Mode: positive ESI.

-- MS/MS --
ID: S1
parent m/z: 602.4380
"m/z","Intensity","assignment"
"135.086","1",""
"138.103","1",""
"153.097","1",""
"163.079","1",""
"163.148","2","C12H19+"
"169.053","1",""
"175.141","1",""
"177.092","2","C11H13O2+"
"177.126","1","C12H17O+"
"207.065","1","C11H11O4+"
"225.078","2",""
"251.142","1",""
"255.090","1",""
"264.127","1",""
"360.173","1",""
"363.261","1",""
"369.256","1",""
"378.185","5",""
"416.243","2",""
"434.252","2","C22H37NNaO6+"
"488.300","14","C26H43NNaO6+"
"489.303","1",""
"490.314","29","C26H45NNaO6+"
"491.318","12",""
"492.314","1",""
"546.372","2",""
"600.427","16",""
"602.440","100","C34H61NNaO6+ (precursor)"
ID: Ion formula probably C34H61NNaO6+. A better scan would help confirm this. Estimated probability 0.82. RT = 8.8 min

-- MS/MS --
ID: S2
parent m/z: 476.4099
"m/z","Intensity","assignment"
"137.060","4",""
"151.076","28","C9H11O2+"
"161.060","5","C10H9O2+"
"165.054","16","C9H9O3+"
"165.092","8","C10H13O2+"
"167.070","100","C9H11O3+"
"168.074","11",""
"169.076","3",""
"175.076","6","C11H11O2+"
"177.091","6","C11H13O2+"
"179.070","11","C10H11O3+"
"179.106","5","C11H15O2+"
"181.085","6","C10H13O3+"
"189.090","11","C12H13O2+"
"191.107","5","C12H15O2+"
"193.087","21","C11H13O3+"
"203.107","11","C13H15O2+"
"207.101","31","C12H15O3+"
"208.106","3",""
"217.122","9","C14H17O2+"
"221.117","11","C13H17O3+"
"235.131","7",""
"249.150","3",""
"291.302","3",""
"305.210","3",""
"413.336","4",""
"431.351","39","C28H47O3+ (loss of C2H7N)"
"432.356","9",""
ID: Ion formula probably C30H54NO3+. A better scan would help confirm this. Estimated probability 0.81. RT = 9.2 min

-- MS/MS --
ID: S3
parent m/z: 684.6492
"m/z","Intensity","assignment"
"121.100","7",""
"173.153","2",""
"181.122","10","C11H17O2+"
"252.268","10","C17H34N+"
"253.270","3",""
"264.269","49","C18H34N+"
"265.254","24","C18H33O+"
"266.262","3",""
"270.280","6","C17H36NO+"
"282.281","100",""
"283.284","23",""
"300.290","45","C18H38NO2+"
"301.181","5",""
"301.293","10",""
"318.299","11","C18H40NO3+"
"319.194","5",""
"349.200","2",""
"350.227","2",""
"355.067","2",""
"384.388","5",""
"411.361","3",""
"630.615","4",""
"648.628","11","C42H82NO3+ (loss of 2 H2O)"
"649.636","3",""
"666.640","35","C42H84NO4+ (loss of H2O)"
"667.638","10",""
"668.649","2",""
"684.639","4",""
ID: Composition C42H86NO5+; not identified further. Estimated probability 1.00. RT = 9.2 min

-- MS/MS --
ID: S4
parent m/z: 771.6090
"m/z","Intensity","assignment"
"182.080","27","C9H12NO3+"
"200.092","23","C9H14NO4+"
"211.059","43",""
"228.087","86","C10H14NO5+"
"242.101","16","C11H16NO5+"
"246.096","23","C10H16NO6+"
"294.207","22","C17H28NO3+"
"312.215","30",""
"322.202","26","C18H28NO4+"
"323.208","14","C18H29NO4+•"
"330.156","12","C15H24NO7+"
"340.211","100","C18H30NO5+"
"341.215","14",""
"354.229","11","C22H30N2O2+•"
"358.221","25","C18H32NO6+"
"382.225","10",""
"400.234","15","C20H34NO7+"
"424.347","13","C28H44N2O+•"
"442.281","35","C23H40NO7+"
"452.336","52","C26H46NO5+"
"470.350","35",""
"508.399","12","C30H54NO5+"
"512.353","37",""
"554.406","59","C31H56NO7+"
"555.407","16",""
"596.410","10",""
"666.527","67","C39H72NO7+"
"667.533","36",""
ID: Likely formula C43H79NO9 ([M+NH4]+, ion C43H83N2O9+). Estimated probability 0.77. RT = 9.2 min

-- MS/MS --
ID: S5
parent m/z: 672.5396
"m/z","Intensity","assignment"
"123.084","7",""
"139.075","10","C8H11O2+"
"163.073","3",""
"167.069","12",""
"169.083","2",""
"181.048","7",""
"183.064","3",""
"185.083","6",""
"190.896","3",""
"193.048","7",""
"194.051","4",""
"195.065","6","C10H11O4+"
"209.082","2",""
"211.060","12","C10H11O5+"
"213.075","100","C10H13O5+"
"214.081","11",""
"229.074","6",""
"231.088","6",""
"235.056","4",""
"253.070","9","C12H13O6+"
"255.091","2",""
"309.132","3",""
"317.176","3",""
"343.204","3",""
"391.208","2",""
"457.183","2",""
"507.386","4",""
"672.530","2",""
ID: Ion formula probably C38H74NO8+. Estimated probability 0.72. RT = 9.3 min

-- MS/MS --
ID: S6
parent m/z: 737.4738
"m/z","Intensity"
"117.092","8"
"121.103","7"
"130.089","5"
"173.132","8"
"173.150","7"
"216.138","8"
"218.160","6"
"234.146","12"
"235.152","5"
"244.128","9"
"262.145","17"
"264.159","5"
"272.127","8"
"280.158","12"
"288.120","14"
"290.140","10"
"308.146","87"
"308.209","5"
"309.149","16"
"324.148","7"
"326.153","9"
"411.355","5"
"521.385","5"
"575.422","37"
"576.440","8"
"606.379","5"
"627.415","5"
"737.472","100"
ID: Losses from the precursor: C6H10O5 to 575.422. By mass alone: 173.132 C13H17+. Formula: undetermined. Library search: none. RT = 9.4 min

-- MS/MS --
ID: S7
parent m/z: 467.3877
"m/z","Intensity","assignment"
"95.085","41","C7H11+"
"107.086","63","C8H11+"
"109.102","71","C8H13+"
"119.086","62","C9H11+"
"121.101","60","C9H13+"
"123.115","31",""
"133.102","39","C10H13+"
"135.118","50","C10H15+"
"137.132","28","C10H17+"
"145.101","19","C11H13+"
"147.117","45","C11H15+"
"149.132","40","C11H17+"
"159.117","24","C12H15+"
"161.131","67",""
"163.147","19",""
"175.148","40","C13H19+"
"177.166","49",""
"187.148","32","C14H19+"
"189.164","75","C14H21+"
"191.177","41",""
"201.163","39","C15H21+"
"203.178","100",""
"205.192","28",""
"215.177","43",""
"217.195","34","C16H25+"
"269.229","33",""
"271.242","31","C20H31+"
"311.275","28",""
ID: Likely formula C32H50O2 ([M+H]+, ion C32H51O2+). Likely class: Prenol lipids. Estimated probability 0.85. RT = 9.0 min

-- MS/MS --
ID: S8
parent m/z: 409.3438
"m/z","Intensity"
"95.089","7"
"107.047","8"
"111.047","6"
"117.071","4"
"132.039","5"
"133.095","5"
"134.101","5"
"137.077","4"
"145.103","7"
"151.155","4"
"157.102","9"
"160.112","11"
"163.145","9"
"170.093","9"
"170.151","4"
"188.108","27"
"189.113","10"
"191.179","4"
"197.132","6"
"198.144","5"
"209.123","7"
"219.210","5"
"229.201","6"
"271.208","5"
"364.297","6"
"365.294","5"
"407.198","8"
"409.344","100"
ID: Ion formula probably C27H46NaO+. RT = 9.1 min

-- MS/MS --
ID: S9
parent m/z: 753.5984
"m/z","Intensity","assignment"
"128.073","4",""
"135.115","5",""
"184.072","10",""
"197.152","4",""
"208.139","16",""
"209.135","6",""
"211.061","5","C10H11O5+"
"218.114","4",""
"222.114","6",""
"250.144","100","C14H20NO3+"
"251.145","22",""
"276.268","8","C19H34N+"
"277.190","4","C16H25N2O2+"
"291.144","4","C13H23O7+"
"292.263","5","C19H34NO+"
"294.134","35","C15H20NO5+"
"307.108","4",""
"312.160","4","C19H22NO3+"
"366.336","4",""
"405.284","4",""
"411.362","5","C29H47O+"
"413.391","4","C28H49N2+"
"419.239","5","C19H35N2O8+"
"425.371","4",""
"749.512","4",""
"750.502","9",""
"751.523","5",""
"751.561","7",""
ID: A weak lead: HexCer 37:4;O2, C43H77NO8, [M+NH4]+. A better scan would help confirm this. Estimated probability 0.54. RT = 9.4 min

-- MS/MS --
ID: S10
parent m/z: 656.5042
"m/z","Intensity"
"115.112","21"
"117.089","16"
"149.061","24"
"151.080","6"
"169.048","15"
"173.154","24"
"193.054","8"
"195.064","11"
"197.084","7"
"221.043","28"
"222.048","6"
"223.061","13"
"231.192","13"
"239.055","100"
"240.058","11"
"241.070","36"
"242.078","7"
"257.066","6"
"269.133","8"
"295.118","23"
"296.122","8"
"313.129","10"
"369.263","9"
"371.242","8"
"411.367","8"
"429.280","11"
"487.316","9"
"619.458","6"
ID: By mass alone: 115.112 C7H15O+. Formula: undetermined. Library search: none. RT = 9.1 min

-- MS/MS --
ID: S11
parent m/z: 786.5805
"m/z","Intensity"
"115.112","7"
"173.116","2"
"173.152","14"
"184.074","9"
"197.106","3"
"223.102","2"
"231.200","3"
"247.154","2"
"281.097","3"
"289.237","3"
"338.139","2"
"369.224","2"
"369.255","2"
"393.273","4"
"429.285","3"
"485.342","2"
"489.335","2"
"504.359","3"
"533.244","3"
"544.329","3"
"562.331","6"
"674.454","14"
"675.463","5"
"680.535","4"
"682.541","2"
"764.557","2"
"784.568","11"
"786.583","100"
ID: By mass alone: 115.112 C7H15O+. Formula: undetermined. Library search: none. RT = 9.9 min

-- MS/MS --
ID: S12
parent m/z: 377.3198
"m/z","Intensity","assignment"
"105.068","9",""
"107.086","11","C8H11+"
"119.087","14",""
"121.101","9","C9H13+"
"131.085","13","C10H11+"
"156.090","13",""
"157.102","33",""
"171.117","26","C13H15+"
"183.115","33",""
"184.120","10",""
"185.130","9",""
"195.116","17","C15H15+"
"197.133","30","C15H17+"
"199.146","44",""
"209.131","13","C16H17+"
"211.148","41","C16H19+"
"213.162","21",""
"223.148","17","C17H19+"
"225.166","26",""
"236.159","10",""
"237.163","57","C18H21+"
"238.171","13","C18H22+•"
"251.181","52",""
"252.186","100","C19H24+•"
"253.192","37",""
"254.197","11",""
"265.197","11",""
"377.322","22","C28H41+ (precursor)"
ID: Ion formula probably C28H41+. Estimated probability 0.73. RT = 9.0 min.
Chance of each structure: CC(C)C(C)C=CC(C)C1CC=C2C3=C(CCC21C)C1(C)CCC(O)CC1=CC3 as [M+H-H2O]+, p=0.08; CC(C)C(C)C=CC(C)C1CCC2C3=CC=C4C=CCCC4(C)C3=CCC21C as [M+H]+, p=0.07; not listed, p=0.85

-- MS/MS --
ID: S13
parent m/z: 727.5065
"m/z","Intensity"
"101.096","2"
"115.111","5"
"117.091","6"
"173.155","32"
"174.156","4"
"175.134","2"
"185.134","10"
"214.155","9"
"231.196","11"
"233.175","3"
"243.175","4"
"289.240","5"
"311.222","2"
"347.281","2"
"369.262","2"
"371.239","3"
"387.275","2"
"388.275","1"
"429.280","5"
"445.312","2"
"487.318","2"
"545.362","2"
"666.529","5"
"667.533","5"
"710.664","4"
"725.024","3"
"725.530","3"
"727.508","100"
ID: By mass alone: 117.091 C6H13O2+, 101.096 C6H13O+. Formula: undetermined. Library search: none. RT = 9.5 min

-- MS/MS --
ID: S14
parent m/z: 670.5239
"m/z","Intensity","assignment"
"137.054","4",""
"137.133","4","C10H17+"
"165.052","10",""
"165.164","3",""
"173.136","4",""
"183.172","3",""
"184.067","3",""
"191.107","3",""
"193.049","23","C10H9O4+"
"211.059","100","C10H11O5+"
"212.062","19",""
"213.076","24","C10H13O5+"
"229.066","13",""
"230.068","3",""
"243.174","3",""
"277.175","4",""
"313.284","3",""
"321.141","3",""
"325.190","3",""
"332.287","3",""
"341.055","3",""
"405.352","3",""
"411.369","3",""
"429.287","3",""
"453.320","3",""
"505.361","4",""
"574.485","4",""
"622.033","7",""
ID: Ion formula probably C38H72NO8+. A better scan would help confirm this. Estimated probability 0.79. RT = 9.4 min.
Chance of each structure for C38H68O8 [M+NH4]+: CCCCCCCCCCCCC(O)C1CCC(C(O)CCC2CC(CCCCCC(O)CC3=CC(C)OC3=O)OC(C)(C)O2)O1, p=0.10; CCCCCCCCCCCCC(O)C1CCC(C(O)CCCC2OC(C)(C)OC2CCCCCC(O)CC2=CC(C)OC2=O)O1, p=0.09; CCCCCCCCCCCCCCC(O)C1CC(O)C(C2CCC(CCCCCC(O)CC3=CC(C)OC3=O)OC(C)(C)O2)O1, p=0.03; CCCCCCCCCCCCC1OC(C)(C)OC1CCC(O)C1CCC(CC(O)CCCCCC(O)CC2=CC(C)OC2=O)O1, p=0.03; CCCCCCCCCCCCC(O)C1CCC(C(O)CCC(O)C2CCC(CCCCCCC(O)CC3=CC(C)OC3=O)O2)O1, p=0.03; not listed, p=0.72

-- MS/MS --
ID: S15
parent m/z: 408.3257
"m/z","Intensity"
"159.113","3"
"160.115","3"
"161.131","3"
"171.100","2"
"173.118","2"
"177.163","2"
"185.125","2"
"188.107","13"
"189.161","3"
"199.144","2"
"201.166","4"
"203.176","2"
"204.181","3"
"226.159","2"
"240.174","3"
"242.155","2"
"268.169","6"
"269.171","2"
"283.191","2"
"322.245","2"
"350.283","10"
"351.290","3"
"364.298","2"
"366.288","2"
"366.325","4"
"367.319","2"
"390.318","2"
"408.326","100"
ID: Formula candidates: C28H42NO+ (42% of fragment height). If C28H42NO+: main product ions: 364.298 C26H38N+, 350.283 C25H36N+, 268.169 C18H22NO+, 242.155 C16H20NO+, 240.174 C17H22N+, 226.159 C16H20N+, 188.107 C12H14NO+, 177.163 C13H21+. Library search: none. RT = 8.9 min

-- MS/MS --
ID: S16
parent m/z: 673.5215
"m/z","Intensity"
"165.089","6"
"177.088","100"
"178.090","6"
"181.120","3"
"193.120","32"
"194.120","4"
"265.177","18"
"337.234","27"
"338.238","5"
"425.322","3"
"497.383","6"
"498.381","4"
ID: Formula candidates: C35H75N2NaO6P+ (98% of fragment height). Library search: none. RT = 9.6 min

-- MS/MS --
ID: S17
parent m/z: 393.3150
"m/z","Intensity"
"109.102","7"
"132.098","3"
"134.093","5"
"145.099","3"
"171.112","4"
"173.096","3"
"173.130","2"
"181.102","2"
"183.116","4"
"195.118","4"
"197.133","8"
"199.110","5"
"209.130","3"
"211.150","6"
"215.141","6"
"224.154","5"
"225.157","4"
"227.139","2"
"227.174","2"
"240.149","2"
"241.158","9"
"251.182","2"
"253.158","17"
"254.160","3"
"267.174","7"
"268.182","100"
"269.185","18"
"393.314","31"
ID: Formula candidates: C28H41O+ (42% of fragment height). If C28H41O+: peaks explained: 267.174 C19H23O+, 253.158 C18H21O+, 241.158 C17H21O+, 195.118 C15H15+, 183.116 C14H15+, 109.102 C8H13+. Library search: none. RT = 9.0 min

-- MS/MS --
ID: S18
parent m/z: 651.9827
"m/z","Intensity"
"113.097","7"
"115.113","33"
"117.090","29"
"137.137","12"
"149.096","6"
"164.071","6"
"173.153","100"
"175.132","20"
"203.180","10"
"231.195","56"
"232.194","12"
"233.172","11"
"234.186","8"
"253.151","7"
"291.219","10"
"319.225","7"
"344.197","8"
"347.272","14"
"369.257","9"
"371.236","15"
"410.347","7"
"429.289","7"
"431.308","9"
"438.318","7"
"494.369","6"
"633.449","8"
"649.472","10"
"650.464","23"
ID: By mass alone: 149.096 C10H13O+, 113.097 C7H13O+. Formula: undetermined. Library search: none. RT = 9.0 min

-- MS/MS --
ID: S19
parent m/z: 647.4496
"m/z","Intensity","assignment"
"123.115","5",""
"138.058","5",""
"183.068","9",""
"193.051","8",""
"195.069","5",""
"211.060","66","C10H11O5+"
"212.066","6",""
"213.074","9","C8H14NaO5+"
"217.121","5","C14H17O2+"
"220.134","5",""
"225.153","6",""
"229.068","18","C8H14NaO6+"
"251.048","5",""
"304.152","8",""
"363.174","21",""
"364.181","7",""
"378.223","6",""
"423.202","10",""
"424.199","5",""
"425.213","5","C20H34NaO8+"
"474.291","7",""
"475.301","29","C26H44NaO6+"
"535.325","29","C28H48NaO8+"
"536.331","19","C28H49NaO8+•"
"587.434","22",""
"588.443","7",""
"589.432","6",""
"647.448","100","C36H64NaO8+ (precursor)"
ID: Likely formula C36H64O8 ([M+Na]+, ion C36H64NaO8+). A better scan would help confirm this. Estimated probability 0.80. RT = 9.4 min

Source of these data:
Organism: Atta texana
Mass spectrometer: maXis
This injection: method: C18 reversed phase LC, maXis Q-TOF, ESI positive; extract: dichloromethane-methanol (2:1); material: fungus garden; setting: fungus garden layer B
Title: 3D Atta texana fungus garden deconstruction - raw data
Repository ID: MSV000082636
